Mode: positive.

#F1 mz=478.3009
55.0548  104 C4H7+; 59.0496  999 C3H7O+; 67.0546  65 C5H7+; 71.0495  64 C4H7O+; 81.0700  74 C6H9+; 83.0493  116 C5H7O+; 93.0699  61 C7H9+; 95.0856  101 C7H11+; 97.1013  77 C7H13+; 99.0442  89 C5H7O2+; 107.0855  98 C8H11+; 109.0651  73 C7H9O+; 109.1016  76 C8H13+; 123.0806  84 C8H11O+; 125.0960  164 C8H13O+; 127.0754  62 C7H11O2+; 153.0911  64 C9H13O2+; 189.1118  85 C9H17O4+; 227.1282  184 C12H19O4+; 233.0763  204; 245.1377  102 C12H21O5+; 415.2321  83 C21H35O8+ (C2H9NO lost)
Identity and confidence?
C23H44NO9+; most likely C23H40O9 as [M+NH4]+. No structure assigned. It comes off at 186 s.

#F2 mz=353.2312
55.0549  9 C4H7+; 67.0547  11 C5H7+; 69.0702  8 C5H9+; 81.0701  19 C6H9+; 93.0698  14 C7H9+; 95.0855  23 C7H11+; 99.0441  21 C5H7O2+; 99.0805  12 C6H11O+; 107.0855  19 C8H11+; 109.0649  9 C7H9O+; 109.1013  12 C8H13+; 119.0854  10 C9H11+; 121.1012  12 C9H13+; 123.0805  16 C8H11O+; 125.0961  14 C8H13O+; 135.0804  8 C9H11O+; 149.0962  10 C10H13O+; 163.1115  8 C11H15O+; 195.1000  11; 335.1837  8; 335.2209  11 C20H31O4+ (H2O lost); 353.2300  999 C20H33O5+ (precursor)
Annotation?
Composition C20H33O5+; not identified further. This scan alone may not settle the call. It comes off at 188 s.

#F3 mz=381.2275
55.0548  72 C4H7+; 67.0546  77 C5H7+; 81.0701  120 C6H9+; 83.0855  79 C6H11+; 89.0598  166; 93.0699  107 C7H9+; 95.0856  224 C7H11+; 97.0649  104 C6H9O+; 99.0441  90 C5H7O2+; 107.0857  122 C8H11+; 109.1015  127 C8H13+; 123.0805  77 C8H11O+; 125.0963  97 C8H13O+; 133.0856  86; 149.0600  100 C9H9O2+; 149.0963  77 C10H13O+; 151.1479  105 C11H19+; 163.0757  143 C10H11O2+; 205.1226  160 C13H17O2+; 289.1791  244 C18H25O3+ (C3H8O3 lost); 363.2166  115 C21H31O5+ (H2O lost); 381.2253  999 C21H33O6+ (precursor)
Identity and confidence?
Tentatively the lipid MG 18:5;O2 (C21H32O6, [M+H]+). This scan alone may not settle the call. It comes off at 190 s.

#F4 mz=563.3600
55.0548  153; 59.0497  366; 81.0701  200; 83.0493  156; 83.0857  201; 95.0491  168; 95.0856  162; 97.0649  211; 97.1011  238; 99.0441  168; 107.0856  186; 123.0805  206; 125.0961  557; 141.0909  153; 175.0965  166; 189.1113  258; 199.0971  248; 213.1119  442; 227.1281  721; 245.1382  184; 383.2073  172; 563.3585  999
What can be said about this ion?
Ranked ion formulas (unconfirmed): C32H51O8+, score 0.21. Low-mass fragments fit 107.0856 C8H11+, 97.1011 C7H13+, 95.0856 C7H11+, 83.0857 C6H11+, 81.0701 C6H9+, 59.0497 C3H7O+, 55.0548 C4H7+. It comes off at 192 s.

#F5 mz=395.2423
71.0494  99 C4H7O+; 81.0701  127 C6H9+; 85.0650  128 C5H9O+; 89.0597  109; 93.0699  134 C7H9+; 95.0854  115 C7H11+; 99.0441  123 C5H7O2+; 99.0806  132 C6H11O+; 107.0856  177 C8H11+; 109.1014  102 C8H13+; 123.0805  101 C8H11O+; 125.0962  414 C8H13O+; 127.1119  240 C8H15O+; 147.1171  117 C11H15+; 149.0599  266 C9H9O2+; 155.1068  136 C9H15O2+; 185.1535  206 C11H21O2+; 189.1274  99 C13H17O+; 209.1536  128 C13H21O2+; 295.2259  135 C18H31O3+; 353.0994  162; 395.2408  999 C22H35O6+ (precursor)
What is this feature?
Tentative composition C22H35O6+. The call may need more than this one scan. It comes off at 198 s.

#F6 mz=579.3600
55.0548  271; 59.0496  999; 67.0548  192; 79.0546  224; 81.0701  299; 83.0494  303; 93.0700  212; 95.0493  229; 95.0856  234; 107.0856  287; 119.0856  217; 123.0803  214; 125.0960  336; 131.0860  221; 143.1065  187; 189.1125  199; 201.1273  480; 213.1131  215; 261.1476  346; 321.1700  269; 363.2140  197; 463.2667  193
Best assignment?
Tentative composition C28H52NO11+. What was isolated is the M+1 isotope of that ion. It comes off at 205 s.

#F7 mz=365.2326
55.0548  175 C4H7+; 57.0704  999 C4H9+; 67.0546  213 C5H7+; 69.0703  371 C5H9+; 81.0701  268 C6H9+; 83.0857  280 C6H11+; 85.0650  925 C5H9O+; 89.0599  410; 93.0699  192 C7H9+; 95.0857  210 C7H11+; 97.1013  307 C7H13+; 109.1013  241 C8H13+; 111.1170  304 C8H15+; 133.0859  193; 137.0961  373 C9H13O+; 151.0967  560 C6H15O4+; 163.1119  276 C11H15O+; 165.0911  224 C10H13O2+; 207.1378  398 C13H19O2+; 273.1847  197 C18H25O2+ (C3H8O3 lost); 291.1952  468 C18H27O3+ (C3H6O2 lost); 365.2320  611 C21H33O5+ (precursor)
What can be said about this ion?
Composition C21H33O5+; not identified further. This scan alone may not settle the call. It comes off at 208 s.

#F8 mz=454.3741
55.0548  127 C4H7+; 57.0704  192 C4H9+; 67.0547  72 C5H7+; 69.0703  479 C5H9+; 71.0859  126 C5H11+; 81.0700  107 C6H9+; 83.0857  308 C6H11+; 85.1013  109 C6H13+; 89.0598  999 C4H9O2+; 95.0856  142 C7H11+; 97.1013  358 C7H13+; 109.1012  143 C8H13+; 111.1169  397 C8H15+; 123.1168  87 C9H15+; 125.1326  167 C9H17+; 133.0860  758 C6H13O3+; 177.1124  129 C8H17O4+; 239.1489  559 C10H23O6+; 240.1515  69; 245.1164  84; 419.3369  359 C23H47O6+ (H2O + NH3 lost); 420.3409  109
What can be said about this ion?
C23H52NO7+; most likely C23H48O7 as [M+NH4]+. No structure assigned. It comes off at 209 s.

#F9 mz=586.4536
55.0548  100 C4H7+; 57.0704  101 C4H9+; 69.0703  359 C5H9+; 71.0859  69 C5H11+; 81.0701  92 C6H9+; 83.0857  209 C6H11+; 85.1014  70 C6H13+; 87.0442  61 C4H7O2+; 89.0598  999 C4H9O2+; 95.0856  132 C7H11+; 97.1013  216 C7H13+; 109.1013  113 C8H13+; 111.1169  220 C8H15+; 123.1169  73 C9H15+; 125.0962  70 C8H13O+; 125.1326  98 C9H17+; 133.0860  708 C6H13O3+; 177.1123  216 C8H17O4+; 227.1270  58 C12H19O4+; 371.2288  111 C16H35O9+; 447.3481  59; 551.4159  94 C29H59O9+ (H2O + NH3 lost)
What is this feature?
[M+NH4]+ of C29H60O10; a weak lead is CCCCCCCCCCCOCCOCCOCCOCCOCCOCCOCCOCCOCCO or something close to it. It comes off at 210 s.
Structure candidates for C29H60O10 [M+NH4]+, most likely first: 0.11 CCCCCCCCCCCC(O)COCCOCCOCCOCCOCCOCCOCCOCCO (in silico) | 0.05 CCCCCCCCCCCOCCOCCOCCOCCOCCOCCOCCOCCOCCO | 0.84 none of these

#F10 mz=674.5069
55.0547  108 C4H7+; 57.0704  89 C4H9+; 67.0546  62 C5H7+; 69.0702  312 C5H9+; 71.0858  69 C5H11+; 81.0700  101 C6H9+; 83.0857  182 C6H11+; 85.1012  47 C6H13+; 87.0443  99 C4H7O2+; 89.0598  999 C4H9O2+; 95.0492  49 C6H7O+; 95.0856  112 C7H11+; 97.1013  228 C7H13+; 109.1012  136 C8H13+; 111.1169  185 C8H15+; 123.1169  76 C9H15+; 125.0962  79 C8H13O+; 125.1323  73 C9H17+; 133.0860  587 C6H13O3+; 177.1123  167 C8H17O4+; 227.1282  91 C12H19O4+; 447.3474  44
What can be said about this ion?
[M+NH4]+ of C33H68O12; a weak lead is CCCCCCCCCCCOCCOCCOCCOCCOCCOCCOCCOCCOCCOCCOCCO or something close to it. It comes off at 211 s.

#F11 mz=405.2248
67.0546  223 C5H7+; 69.0702  52 C5H9+; 71.0859  52 C5H11+; 81.0701  146 C6H9+; 83.0857  63 C6H11+; 93.0700  100 C7H9+; 95.0856  110 C7H11+; 99.0805  58 C6H11O+; 107.0855  69 C8H11+; 109.1012  371 C8H13+; 119.0856  66 C9H11+; 121.1012  59 C9H13+; 125.0961  58 C8H13O+; 149.1327  65 C11H17+; 155.1068  145 C9H15O2+; 173.1174  204 C9H17O3+; 229.1436  553 C12H21O4+; 230.1469  103; 269.1744  99; 277.2160  76; 351.2532  86; 405.2249  999 C21H34NaO6+ (precursor)
Which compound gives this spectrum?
C21H34NaO6+; most likely C21H34O6 as [M+Na]+. No structure assigned. Another ion of the same compound would help confirm this. It comes off at 212 s.

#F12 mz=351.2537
67.0546  265 C5H7+; 79.0544  314 C6H7+; 81.0700  371 C6H9+; 91.0541  193 C7H7+; 93.0699  556 C7H9+; 95.0855  312 C7H11+; 105.0699  406 C8H9+; 107.0855  442 C8H11+; 119.0855  439 C9H11+; 121.1012  449 C9H13+; 133.1011  596 C10H13+; 135.1167  422 C10H15+; 145.1012  236 C11H13+; 147.1168  607 C11H15+; 149.1326  272 C11H17+; 159.1171  253 C12H15+; 161.1326  391 C12H17+; 175.1481  197 C13H19+; 241.1953  299 C18H25+; 259.2052  999 C18H27O+ (C3H8O3 lost); 260.2086  206; 351.2534  399 C21H35O4+ (precursor)
What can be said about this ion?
C21H35O4+; most likely C21H34O4 as [M+H]+. No structure assigned. It comes off at 221 s.

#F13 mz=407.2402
57.0704  218 C4H9+; 69.0702  202 C5H9+; 81.0700  241 C6H9+; 83.0857  212 C6H11+; 89.0597  278; 95.0855  232 C7H11+; 97.1012  233 C7H13+; 101.0709  125; 107.0855  125 C8H11+; 109.1013  295 C8H13+; 111.1170  149 C8H15+; 123.1165  120 C9H15+; 127.1119  123 C8H15O+; 133.0860  151; 145.1011  106 C11H13+; 195.1226  354 C8H19O5+; 197.1897  576 C13H25O+; 198.1937  139; 201.1479  193 C11H21O3+; 209.0785  999 C9H14NaO4+; 257.0448  129; 265.1048  113 C12H18NaO5+
What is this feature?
Tentative composition C21H36NaO6+. Another ion of the same compound would help confirm this. It comes off at 227 s.

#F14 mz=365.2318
57.0704  42 C4H9+; 67.0546  45 C5H7+; 71.0859  115 C5H11+; 81.0701  77 C6H9+; 95.0855  76 C7H11+; 97.1011  40 C7H13+; 99.0805  91 C6H11O+; 107.0855  45 C8H11+; 109.1012  67 C8H13+; 139.1117  89 C9H15O+; 149.0599  73 C9H9O2+; 165.0914  57 C10H13O2+; 177.0888  100; 193.1223  999 C12H17O2+; 194.1260  138; 197.1899  197 C13H25O+; 211.0942  297; 249.1098  89; 249.1473  49 C15H21O3+; 291.1954  99 C18H27O3+ (C3H6O2 lost); 365.2308  946 C21H33O5+ (precursor)
Best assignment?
Tentative composition C21H33O5+. The call may need more than this one scan. It comes off at 227 s.

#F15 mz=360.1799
60.0449  74 C2H6NO+; 105.0336  143 C7H5O+; 106.0499  168 C3H8NO3+; 149.0598  999 C9H9O2+; 150.0632  128
What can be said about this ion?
Tentative composition C20H26NO5+. It comes off at 231 s.

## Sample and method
Organism or sample type: Homo sapiens
Mass spectrometer: Q Exactive
Sample metadata: method: C18 reverse phase, positive ESI, Q Exactive; time: day 3; extract: ethanol-water (9:1); material: oral cavity swab
